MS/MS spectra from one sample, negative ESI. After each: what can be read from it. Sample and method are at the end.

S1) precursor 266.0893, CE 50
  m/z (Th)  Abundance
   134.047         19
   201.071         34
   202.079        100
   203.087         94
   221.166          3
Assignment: Ion formula probably C10H12N5O4-. Some main peaks are unassigned, so the spectrum may be mixed. Observed at 4.0 min.

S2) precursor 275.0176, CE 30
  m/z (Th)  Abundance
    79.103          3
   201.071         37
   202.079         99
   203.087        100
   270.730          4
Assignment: Ion formula C6H12O10P-; adduct and structure open. Some main peaks are unassigned, so the spectrum may be mixed. Observed at 3.7 min.

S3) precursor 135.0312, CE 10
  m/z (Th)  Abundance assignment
    66.010         47
    92.026         14 C4H2N3- loss of HNCO
    93.021         47
   108.032         74
   135.031        100 C5H3N4O- (precursor)
Assignment: Ion formula C5H3N4O-; adduct and structure open. (p = 1.00) The spectrum may be mixed. Observed at 3.8 min.

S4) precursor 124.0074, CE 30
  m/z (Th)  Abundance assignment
    59.014         41 C2H3O2- loss of H3NOS
    71.102         24
    79.958         31
    95.890         19
   124.008        100 C2H6NO3S- (precursor)
Assignment: Tentatively Taurine, NCCS(=O)(=O)O (C2H7NO3S, [M-H]-). (p = 0.60). Observed at 3.8 min.
Possible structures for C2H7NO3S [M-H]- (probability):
  Taurine, NCCS(=O)(=O)O 60%
  NCC=S(=O)(O)O 5%
  dimethylsulfamic acid, CN(C)S(=O)(=O)O 4%
  not listed 31%

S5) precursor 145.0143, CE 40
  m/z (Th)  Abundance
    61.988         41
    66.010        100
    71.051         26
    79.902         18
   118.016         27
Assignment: Ion formula probably C5H5O5-. The spectrum may be mixed. Observed at 4.1 min.

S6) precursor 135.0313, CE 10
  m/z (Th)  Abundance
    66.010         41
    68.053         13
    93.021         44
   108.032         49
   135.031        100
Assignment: Ion formula C5H3N4O-; adduct and structure open. (p = 1.00) The spectrum may be mixed. Observed at 3.9 min.

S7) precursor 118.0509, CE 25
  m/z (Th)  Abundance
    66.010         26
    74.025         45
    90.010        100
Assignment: Ion formula C4H8NO3-; adduct and structure open. Observed at 3.9 min.

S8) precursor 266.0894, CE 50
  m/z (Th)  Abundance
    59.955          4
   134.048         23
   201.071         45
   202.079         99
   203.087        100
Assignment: Ion formula probably C10H12N5O4-. Some main peaks are unassigned, so the spectrum may be mixed. Observed at 3.7 min.

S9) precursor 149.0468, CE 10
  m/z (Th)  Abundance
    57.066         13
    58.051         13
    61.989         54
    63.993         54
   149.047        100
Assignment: Ion formula probably C6H5N4O-. The spectrum may be mixed. Observed at 3.7 min.

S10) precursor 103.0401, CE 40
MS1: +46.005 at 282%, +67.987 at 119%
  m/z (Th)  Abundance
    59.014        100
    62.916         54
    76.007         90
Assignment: Ion formula C4H7O3-; adduct and structure open. Observed at 3.7 min.

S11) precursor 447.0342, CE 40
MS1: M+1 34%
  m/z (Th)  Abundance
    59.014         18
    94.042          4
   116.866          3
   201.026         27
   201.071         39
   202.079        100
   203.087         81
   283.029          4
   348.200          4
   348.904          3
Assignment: Small ions: 59.014 C2H3O2-. Observed at 3.9 min.

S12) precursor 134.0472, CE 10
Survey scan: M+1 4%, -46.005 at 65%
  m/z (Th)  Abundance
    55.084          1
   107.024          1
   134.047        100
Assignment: Ion formula C5H4N5-; adduct and structure open. A better scan would help confirm this. (p = 0.93). Observed at 3.7 min.

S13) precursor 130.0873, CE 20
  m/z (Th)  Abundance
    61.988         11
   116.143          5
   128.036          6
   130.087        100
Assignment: Ion formula C6H12NO2-; adduct and structure open. Observed at 4.0 min.

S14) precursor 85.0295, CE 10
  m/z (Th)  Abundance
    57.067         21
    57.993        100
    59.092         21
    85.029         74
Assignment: Ion formula probably C4H5O2-. The spectrum may be mixed. Observed at 3.7 min.

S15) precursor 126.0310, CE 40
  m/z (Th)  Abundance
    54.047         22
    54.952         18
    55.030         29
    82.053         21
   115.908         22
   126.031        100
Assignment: Ion C4H4N3O2-, likely [M-H]- of C4H5N3O2; structure open. Observed at 3.9 min.

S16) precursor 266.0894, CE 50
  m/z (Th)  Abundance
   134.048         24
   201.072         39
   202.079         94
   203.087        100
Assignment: Ion formula probably C10H12N5O4-. Some main peaks are unassigned, so the spectrum may be mixed. Observed at 3.9 min.

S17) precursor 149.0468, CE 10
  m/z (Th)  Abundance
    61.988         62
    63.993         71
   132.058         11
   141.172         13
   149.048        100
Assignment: Ion formula probably C6H5N4O-. Some main peaks are unassigned, so the spectrum may be mixed. The spectrum may be mixed. Observed at 4.1 min.

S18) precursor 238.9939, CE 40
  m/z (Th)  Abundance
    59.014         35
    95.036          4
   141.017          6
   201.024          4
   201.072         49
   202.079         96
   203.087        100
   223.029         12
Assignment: Reads as salt cluster ion (C4H9O8PNa-). (p = 0.92). Observed at 3.8 min.

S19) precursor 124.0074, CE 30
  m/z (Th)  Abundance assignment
    53.064         21
    59.014         34 C2H3O2- loss of H3NOS
    79.957         24
   120.844         23
   124.008        100 C2H6NO3S- (precursor)
Assignment: Tentatively Taurine, NCCS(=O)(=O)O (C2H7NO3S, [M-H]-). (p = 0.51) The spectrum may be mixed. Observed at 3.7 min.
Possible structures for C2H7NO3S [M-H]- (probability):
  Taurine, NCCS(=O)(=O)O 51%
  dimethylsulfamic acid, CN(C)S(=O)(=O)O 6%
  ethylsulfamic acid, CCNS(=O)(=O)O 5%
  not listed 38%

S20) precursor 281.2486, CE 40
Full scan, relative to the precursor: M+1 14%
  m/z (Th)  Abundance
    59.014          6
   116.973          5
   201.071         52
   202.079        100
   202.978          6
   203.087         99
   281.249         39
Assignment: Ion formula C18H33O2-; adduct and structure open. Some main peaks are unassigned, so the spectrum may be mixed. Observed at 3.8 min.

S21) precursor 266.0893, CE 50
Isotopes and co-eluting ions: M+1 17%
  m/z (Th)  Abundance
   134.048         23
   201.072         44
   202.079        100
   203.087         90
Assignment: Ion formula probably C10H12N5O4-. Some main peaks are unassigned, so the spectrum may be mixed. Observed at 3.8 min.

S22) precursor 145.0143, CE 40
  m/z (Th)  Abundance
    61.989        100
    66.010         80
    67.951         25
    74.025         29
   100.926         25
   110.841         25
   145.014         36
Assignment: Ion formula probably C5H5O5-. A better scan would help confirm this. The spectrum may be mixed. Observed at 3.9 min.

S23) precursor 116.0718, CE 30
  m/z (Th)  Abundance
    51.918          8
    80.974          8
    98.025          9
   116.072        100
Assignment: Ion formula probably C5H10NO2-. Observed at 3.7 min.

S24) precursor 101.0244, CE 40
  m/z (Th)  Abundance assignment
    50.051         54
    59.014        100 C2H3O2- loss of C2H2O
Assignment: Ion formula probably C4H5O3-. (p = 0.64). Observed at 3.8 min.

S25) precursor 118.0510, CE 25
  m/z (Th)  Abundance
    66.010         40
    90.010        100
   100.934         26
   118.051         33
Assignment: Ion formula C4H8NO3-; adduct and structure open. The spectrum may be mixed. Observed at 3.6 min.

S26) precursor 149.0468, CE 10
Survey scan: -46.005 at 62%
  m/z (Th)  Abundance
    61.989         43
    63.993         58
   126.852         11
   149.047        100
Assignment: Ion formula probably C6H5N4O-. Observed at 3.8 min.

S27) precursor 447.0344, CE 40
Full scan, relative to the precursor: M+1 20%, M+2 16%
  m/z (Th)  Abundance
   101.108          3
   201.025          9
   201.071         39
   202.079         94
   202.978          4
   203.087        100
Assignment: Ranked ion formulas (unconfirmed): C21H17Cl2N2O3S- (100% of fragment height). Observed at 3.7 min.

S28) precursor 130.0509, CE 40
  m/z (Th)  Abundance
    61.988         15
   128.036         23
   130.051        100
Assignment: Ion formula C5H8NO3-; adduct and structure open. A better scan would help confirm this. Observed at 4.0 min.

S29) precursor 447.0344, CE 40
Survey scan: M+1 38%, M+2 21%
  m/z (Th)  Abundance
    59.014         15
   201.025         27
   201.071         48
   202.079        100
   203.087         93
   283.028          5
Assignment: Small ions: 59.014 C2H3O2-. Ranked ion formulas (unconfirmed): C17H12N4O9P- (100% of fragment height). Observed at 4.0 min.

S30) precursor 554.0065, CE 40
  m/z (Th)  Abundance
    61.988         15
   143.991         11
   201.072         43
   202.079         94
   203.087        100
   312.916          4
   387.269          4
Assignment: Ranked ion formulas (unconfirmed): C20H12NO18- (90% of fragment height); C21H16NO13S2- (95% of fragment height); C12H18N3O18P2- (95% of fragment height). Observed at 3.7 min.

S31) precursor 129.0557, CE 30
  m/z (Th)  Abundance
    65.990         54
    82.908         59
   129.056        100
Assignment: Ion formula probably C6H9O3-. A better scan would help confirm this. The spectrum may be mixed. Observed at 3.8 min.

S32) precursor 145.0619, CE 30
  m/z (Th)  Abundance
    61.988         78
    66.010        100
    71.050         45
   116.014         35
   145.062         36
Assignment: Ion formula C5H9N2O3-; adduct and structure open. The spectrum may be mixed. Observed at 3.8 min.

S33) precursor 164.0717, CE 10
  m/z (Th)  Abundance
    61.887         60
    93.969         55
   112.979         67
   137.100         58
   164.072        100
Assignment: Ion formula probably C9H10NO2-. Some main peaks are unassigned, so the spectrum may be mixed. Observed at 4.0 min.

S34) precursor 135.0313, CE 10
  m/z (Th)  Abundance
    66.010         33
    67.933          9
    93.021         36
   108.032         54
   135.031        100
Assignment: Ion formula C5H3N4O-; adduct and structure open. (p = 1.00) The spectrum may be mixed. Observed at 4.0 min.

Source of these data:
Instrument: Thermo Orbitrap Exploris 120
Method: QC scan range m/z 70-1050
Run type: pooled QC
Sample: material: Colon; chromatography: HILIC; Atlantis Premier BEH Z-HILIC Column (2.1 × 100 mm, 1.7 μm)
Data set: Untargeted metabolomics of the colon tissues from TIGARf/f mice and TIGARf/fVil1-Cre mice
